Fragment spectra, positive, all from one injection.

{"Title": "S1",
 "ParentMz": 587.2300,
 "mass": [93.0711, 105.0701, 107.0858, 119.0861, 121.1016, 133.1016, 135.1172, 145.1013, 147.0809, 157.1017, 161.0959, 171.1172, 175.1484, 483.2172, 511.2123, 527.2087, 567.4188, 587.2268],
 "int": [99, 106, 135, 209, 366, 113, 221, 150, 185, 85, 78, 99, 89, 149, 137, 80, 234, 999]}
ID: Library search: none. No confident formula. Low-mass fragments fit 145.1013 C11H13+, 135.1172 C10H15+, 121.1016 C9H13+, 119.0861 C9H11+, 107.0858 C8H11+. It comes off at 1021 s.

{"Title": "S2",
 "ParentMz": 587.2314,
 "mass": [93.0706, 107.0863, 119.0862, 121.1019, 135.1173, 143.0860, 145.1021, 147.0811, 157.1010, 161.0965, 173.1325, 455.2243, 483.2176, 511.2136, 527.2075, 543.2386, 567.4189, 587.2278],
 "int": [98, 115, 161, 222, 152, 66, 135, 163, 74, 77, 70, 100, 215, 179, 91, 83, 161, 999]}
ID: Ion formula probably C35H31N4O5+. This scan alone may not settle the call. Estimated probability 0.51. It comes off at 1023 s.
Chance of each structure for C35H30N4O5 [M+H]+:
  C=CC1=C(C)c2cc3[nH]c(c(C=CC(=O)O)c3C)c3c4nc(cc5[nH]c(cc1n2)c(C)c5C=C)C(C)=C4C(=O)C3C(=O)OC (20%)
  other (80%)

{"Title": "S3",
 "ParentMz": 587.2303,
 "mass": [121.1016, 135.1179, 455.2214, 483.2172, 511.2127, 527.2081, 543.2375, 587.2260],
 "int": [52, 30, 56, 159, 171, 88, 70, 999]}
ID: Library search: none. No confident formula. Low-mass fragments fit 135.1179 C10H15+, 121.1016 C9H13+. It comes off at 1028 s.

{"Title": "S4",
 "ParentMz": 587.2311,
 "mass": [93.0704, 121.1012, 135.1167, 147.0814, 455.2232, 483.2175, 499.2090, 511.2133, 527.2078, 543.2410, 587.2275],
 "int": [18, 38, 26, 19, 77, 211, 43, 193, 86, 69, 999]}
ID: Ion formula probably C35H31N4O5+. This scan alone may not settle the call. Estimated probability 0.72. It comes off at 1029 s.
Chance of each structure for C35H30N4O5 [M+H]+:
  C=CC1=C(C)c2cc3[nH]c(c(C=CC(=O)O)c3C)c3c4nc(cc5[nH]c(cc1n2)c(C)c5C=C)C(C)=C4C(=O)C3C(=O)OC (27%)
  other (73%)

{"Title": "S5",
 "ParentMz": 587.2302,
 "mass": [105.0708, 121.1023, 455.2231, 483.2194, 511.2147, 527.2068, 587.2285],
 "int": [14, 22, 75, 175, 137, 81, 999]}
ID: Ion formula probably C35H31N4O5+. This scan alone may not settle the call. Estimated probability 0.72. It comes off at 1030 s.
Chance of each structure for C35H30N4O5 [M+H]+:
  C=CC1=C(C)c2cc3[nH]c(c(C=CC(=O)O)c3C)c3c4nc(cc5[nH]c(cc1n2)c(C)c5C=C)C(C)=C4C(=O)C3C(=O)OC (27%)
  other (73%)

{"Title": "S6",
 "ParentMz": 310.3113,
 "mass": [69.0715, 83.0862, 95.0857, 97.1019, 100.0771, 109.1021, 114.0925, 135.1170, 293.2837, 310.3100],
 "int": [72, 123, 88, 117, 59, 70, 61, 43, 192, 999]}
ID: Likely formula C20H39NO ([M+H]+, ion C20H40NO+). Estimated probability 0.84. It comes off at 1032 s.

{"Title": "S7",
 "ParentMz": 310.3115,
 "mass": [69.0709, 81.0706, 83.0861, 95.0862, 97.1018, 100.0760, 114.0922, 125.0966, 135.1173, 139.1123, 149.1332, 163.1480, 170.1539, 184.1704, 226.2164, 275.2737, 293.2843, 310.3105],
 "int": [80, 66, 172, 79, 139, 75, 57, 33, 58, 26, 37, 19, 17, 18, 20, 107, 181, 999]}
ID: Likely formula C20H39NO ([M+H]+, ion C20H40NO+). Estimated probability 0.84. It comes off at 1047 s.

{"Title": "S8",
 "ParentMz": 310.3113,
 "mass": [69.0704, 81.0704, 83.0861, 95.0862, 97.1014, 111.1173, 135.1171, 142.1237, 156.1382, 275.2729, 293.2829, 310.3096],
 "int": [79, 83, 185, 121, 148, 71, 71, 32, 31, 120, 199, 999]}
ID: Fragment formulas: 97.1014 C7H13+, 83.0861 C6H11+. Composition C20H40NO+; not identified further. Estimated probability 1.00. It comes off at 1049 s.

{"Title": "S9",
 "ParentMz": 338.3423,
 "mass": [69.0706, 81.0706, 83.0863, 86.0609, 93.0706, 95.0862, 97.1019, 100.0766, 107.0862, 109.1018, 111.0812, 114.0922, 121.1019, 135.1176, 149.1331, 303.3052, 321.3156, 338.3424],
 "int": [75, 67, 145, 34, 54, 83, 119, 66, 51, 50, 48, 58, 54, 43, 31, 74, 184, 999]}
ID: Likely formula C22H43NO ([M+H]+, ion C22H44NO+). Likely class: Fatty Acyls. Estimated probability 0.95. It comes off at 1121 s.

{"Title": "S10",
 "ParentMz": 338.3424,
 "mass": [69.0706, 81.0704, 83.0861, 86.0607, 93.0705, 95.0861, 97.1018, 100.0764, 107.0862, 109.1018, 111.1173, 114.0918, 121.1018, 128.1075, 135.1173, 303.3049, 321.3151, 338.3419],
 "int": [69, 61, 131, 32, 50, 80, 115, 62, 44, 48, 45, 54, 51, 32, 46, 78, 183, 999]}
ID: Likely formula C22H43NO ([M+H]+, ion C22H44NO+). Likely class: Fatty Acyls. Estimated probability 0.96. It comes off at 1122 s.

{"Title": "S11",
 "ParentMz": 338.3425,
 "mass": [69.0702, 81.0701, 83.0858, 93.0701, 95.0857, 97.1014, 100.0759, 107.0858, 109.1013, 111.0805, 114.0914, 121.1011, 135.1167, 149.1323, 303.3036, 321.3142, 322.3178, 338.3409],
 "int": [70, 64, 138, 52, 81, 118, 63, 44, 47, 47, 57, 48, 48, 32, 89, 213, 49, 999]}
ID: Fragment formulas: 100.0759 C5H10NO+, 97.1014 C7H13+, 95.0857 C7H11+, 83.0858 C6H11+, 81.0701 C6H9+, 69.0702 C5H9+. Composition C22H44NO+; not identified further. Estimated probability 1.00. It comes off at 1136 s.

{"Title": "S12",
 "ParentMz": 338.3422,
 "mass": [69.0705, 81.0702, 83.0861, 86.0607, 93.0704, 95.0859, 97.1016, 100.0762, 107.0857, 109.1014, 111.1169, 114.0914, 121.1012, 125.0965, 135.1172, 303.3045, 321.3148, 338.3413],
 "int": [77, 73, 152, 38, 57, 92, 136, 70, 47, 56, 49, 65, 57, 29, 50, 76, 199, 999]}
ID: Fragment formulas: 321.3148 C22H41O+, 97.1016 C7H13+, 95.0859 C7H11+, 83.0861 C6H11+. Likely formula C22H43NO ([M+H]+, ion C22H44NO+). Estimated probability 0.94. It comes off at 1149 s.

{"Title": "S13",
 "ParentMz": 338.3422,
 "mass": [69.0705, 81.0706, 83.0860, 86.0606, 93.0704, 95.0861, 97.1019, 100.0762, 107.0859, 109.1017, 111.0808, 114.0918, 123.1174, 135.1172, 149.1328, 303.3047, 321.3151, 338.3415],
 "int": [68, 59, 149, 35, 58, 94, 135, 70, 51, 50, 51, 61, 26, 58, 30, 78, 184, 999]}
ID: Fragments: 321.3151 C22H41O+, 97.1019 C7H13+, 95.0861 C7H11+, 83.0860 C6H11+. Likely formula C22H43NO ([M+H]+, ion C22H44NO+). Estimated probability 0.94. It comes off at 1151 s.

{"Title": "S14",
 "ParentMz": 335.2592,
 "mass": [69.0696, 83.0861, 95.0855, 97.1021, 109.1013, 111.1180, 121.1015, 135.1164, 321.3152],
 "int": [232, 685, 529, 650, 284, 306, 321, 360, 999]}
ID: Ion formula probably C21H35O3+. This scan alone may not settle the call. Estimated probability 0.85. It comes off at 1151 s.

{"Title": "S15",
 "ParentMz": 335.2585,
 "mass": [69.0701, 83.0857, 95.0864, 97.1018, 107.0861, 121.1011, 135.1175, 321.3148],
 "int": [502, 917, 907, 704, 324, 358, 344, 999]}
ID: Composition C21H35O3+; not identified further. This scan alone may not settle the call. Estimated probability 0.94. It comes off at 1154 s.

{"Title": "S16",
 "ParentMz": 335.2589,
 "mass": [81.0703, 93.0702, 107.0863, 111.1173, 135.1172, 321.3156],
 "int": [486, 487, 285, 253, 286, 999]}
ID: Ion formula probably C21H35O3+. This scan alone may not settle the call. Estimated probability 0.75. It comes off at 1155 s.
Chance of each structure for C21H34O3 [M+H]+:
  CC1CCC(C)(COC(=O)C2C(=O)C3(C)CCC2C3(C)C)C1(C)C (8%)
  3-[(Z)-hexadec-7-enyl]-4-methylfuran-2,5-dione, CCCCCCCCC=CCCCCCCC1=C(C)C(=O)OC1=O (6%)
  3-[(Z)-hexadec-4-enyl]-4-methylfuran-2,5-dione, CCCCCCCCCCCC=CCCCC1=C(C)C(=O)OC1=O (5%)
  other (81%)

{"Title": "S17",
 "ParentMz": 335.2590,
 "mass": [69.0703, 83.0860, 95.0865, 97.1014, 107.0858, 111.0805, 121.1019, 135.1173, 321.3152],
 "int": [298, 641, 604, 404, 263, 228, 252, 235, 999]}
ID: Composition C21H35O3+; not identified further. This scan alone may not settle the call. Estimated probability 0.97. It comes off at 1156 s.
Chance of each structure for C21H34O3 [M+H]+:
  3-[(Z)-hexadec-7-enyl]-4-methylfuran-2,5-dione, CCCCCCCCC=CCCCCCCC1=C(C)C(=O)OC1=O (6%)
  CCCC(C)CC(C)CC(C)C=C(C)c1oc(=O)c(C)c(O)c1C (5%)
  other (89%)

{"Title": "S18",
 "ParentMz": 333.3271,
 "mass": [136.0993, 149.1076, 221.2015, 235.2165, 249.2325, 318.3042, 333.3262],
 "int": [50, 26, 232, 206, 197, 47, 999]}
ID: Ion formula probably C22H41N2+. This scan alone may not settle the call. Estimated probability 0.70. It comes off at 1200 s.
Chance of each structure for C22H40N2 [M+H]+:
  2,3-dimethyl-5,6-dioctylpyrazine, CCCCCCCCc1nc(C)c(C)nc1CCCCCCCC (13%)
  2,5-dimethyl-3,6-dioctylpyrazine, CCCCCCCCc1nc(C)c(CCCCCCCC)nc1C (9%)
  2,6-dimethyl-3,5-dioctylpyrazine, CCCCCCCCc1nc(CCCCCCCC)c(C)nc1C (6%)
  2,5-dimethyl-4,6-dioctylpyrimidine, CCCCCCCCc1nc(C)nc(CCCCCCCC)c1C (4%)
  other (68%)

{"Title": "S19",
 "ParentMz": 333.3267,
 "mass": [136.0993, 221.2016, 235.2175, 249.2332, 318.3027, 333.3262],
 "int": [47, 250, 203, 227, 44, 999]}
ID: Ion formula probably C22H41N2+. This scan alone may not settle the call. Estimated probability 0.73. It comes off at 1202 s.
Chance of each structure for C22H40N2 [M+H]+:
  2,3-dimethyl-5,6-dioctylpyrazine, CCCCCCCCc1nc(C)c(C)nc1CCCCCCCC (13%)
  2,5-dimethyl-3,6-dioctylpyrazine, CCCCCCCCc1nc(C)c(CCCCCCCC)nc1C (9%)
  2,6-dimethyl-3,5-dioctylpyrazine, CCCCCCCCc1nc(CCCCCCCC)c(C)nc1C (6%)
  2,5-dimethyl-4,6-dioctylpyrimidine, CCCCCCCCc1nc(C)nc(CCCCCCCC)c1C (4%)
  other (68%)

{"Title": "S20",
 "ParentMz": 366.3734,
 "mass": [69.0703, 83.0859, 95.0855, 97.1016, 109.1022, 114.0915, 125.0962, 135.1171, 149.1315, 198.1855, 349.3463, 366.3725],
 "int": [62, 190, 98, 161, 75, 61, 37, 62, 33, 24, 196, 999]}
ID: Assigned ions: 349.3463 C24H45O+, 97.1016 C7H13+, 95.0855 C7H11+, 83.0859 C6H11+. Likely formula C24H47NO ([M+H]+, ion C24H48NO+). Estimated probability 0.94. It comes off at 1204 s.

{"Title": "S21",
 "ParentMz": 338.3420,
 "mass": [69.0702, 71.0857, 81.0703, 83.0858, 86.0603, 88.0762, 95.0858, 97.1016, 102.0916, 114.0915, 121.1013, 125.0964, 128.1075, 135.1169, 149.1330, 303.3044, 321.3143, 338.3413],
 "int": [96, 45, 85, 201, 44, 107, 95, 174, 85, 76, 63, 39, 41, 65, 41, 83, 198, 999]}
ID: Fragments: 102.0916 C5H12NO+, 97.1016 C7H13+, 95.0858 C7H11+, 88.0762 C4H10NO+, 83.0858 C6H11+, 69.0702 C5H9+. A weak lead: FA 22:1 amide, C22H43NO, [M+H]+. Estimated probability 0.54. It comes off at 1207 s.

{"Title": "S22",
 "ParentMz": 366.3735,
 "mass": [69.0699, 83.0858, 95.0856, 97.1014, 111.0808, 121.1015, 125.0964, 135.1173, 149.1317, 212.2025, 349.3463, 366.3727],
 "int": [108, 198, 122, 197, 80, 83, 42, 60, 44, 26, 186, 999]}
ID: Likely formula C24H47NO ([M+H]+, ion C24H48NO+). Estimated probability 0.93. It comes off at 1218 s.

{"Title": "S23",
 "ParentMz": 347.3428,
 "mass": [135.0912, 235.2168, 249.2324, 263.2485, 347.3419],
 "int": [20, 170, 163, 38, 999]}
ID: Ion formula probably C23H43N2+. This scan alone may not settle the call. Estimated probability 0.69. It comes off at 1220 s.

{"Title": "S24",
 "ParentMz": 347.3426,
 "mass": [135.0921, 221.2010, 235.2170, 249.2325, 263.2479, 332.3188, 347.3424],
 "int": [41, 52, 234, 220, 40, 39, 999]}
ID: Fragment formulas: 249.2325 C16H29N2+, 235.2170 C15H27N2+, 221.2010 C14H25N2+. Ion formula probably C23H43N2+. Estimated probability 0.71. It comes off at 1221 s.

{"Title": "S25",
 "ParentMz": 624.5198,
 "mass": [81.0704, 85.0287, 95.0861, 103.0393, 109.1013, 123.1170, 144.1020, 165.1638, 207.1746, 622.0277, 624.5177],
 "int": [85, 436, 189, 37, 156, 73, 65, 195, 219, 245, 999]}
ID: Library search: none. No confident formula. Low-mass fragments fit 165.1638 C12H21+, 109.1013 C8H13+, 95.0861 C7H11+, 85.0287 C4H5O2+, 81.0704 C6H9+. It comes off at 1224 s.

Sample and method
Species: Orbicella faveolata
Acquired on: impact II
Preparation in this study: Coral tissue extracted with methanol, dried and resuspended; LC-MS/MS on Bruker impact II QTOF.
Time: Summer
Material: coral tissue extract
Setting: ECA
Treatment: epoxy
Project: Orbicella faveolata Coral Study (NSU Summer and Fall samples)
